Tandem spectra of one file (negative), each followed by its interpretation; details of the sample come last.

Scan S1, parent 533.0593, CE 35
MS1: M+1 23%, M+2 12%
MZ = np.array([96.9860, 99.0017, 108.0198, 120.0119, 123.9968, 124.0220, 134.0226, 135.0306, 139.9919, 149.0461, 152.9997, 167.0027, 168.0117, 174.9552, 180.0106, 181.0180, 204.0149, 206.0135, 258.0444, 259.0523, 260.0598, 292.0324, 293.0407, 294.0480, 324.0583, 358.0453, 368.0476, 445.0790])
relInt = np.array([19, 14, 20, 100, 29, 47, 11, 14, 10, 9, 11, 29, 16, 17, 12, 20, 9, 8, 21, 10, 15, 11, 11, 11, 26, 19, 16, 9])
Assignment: Candidate ion formulas, none certain: C25H17N4O6S2-, score 0.10. Eluted at 5.7 min.

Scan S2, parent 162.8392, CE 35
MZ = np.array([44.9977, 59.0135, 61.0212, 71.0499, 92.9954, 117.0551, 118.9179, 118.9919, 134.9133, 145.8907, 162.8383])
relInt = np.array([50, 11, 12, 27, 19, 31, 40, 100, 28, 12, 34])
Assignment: No annotation. The spectrum may be mixed. Eluted at 5.7 min.

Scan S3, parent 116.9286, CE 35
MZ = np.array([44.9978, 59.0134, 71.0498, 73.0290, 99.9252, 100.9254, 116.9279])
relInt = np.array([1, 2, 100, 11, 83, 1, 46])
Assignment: No annotation. The spectrum may be mixed. Eluted at 5.7 min.

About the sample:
Species: Homo sapiens
Mass spectrometer: Thermo Orbitrap Fusion Lumos Tribrid
Run details: material: bone marrow serum; time: day 28 after CAR T infusion; clinical group: leukemia, long-term responder to CD19 CAR T therapy; treatment: CD19 CAR T cell therapy; method: reversed-phase negative; outcome: Long-term responders
Study: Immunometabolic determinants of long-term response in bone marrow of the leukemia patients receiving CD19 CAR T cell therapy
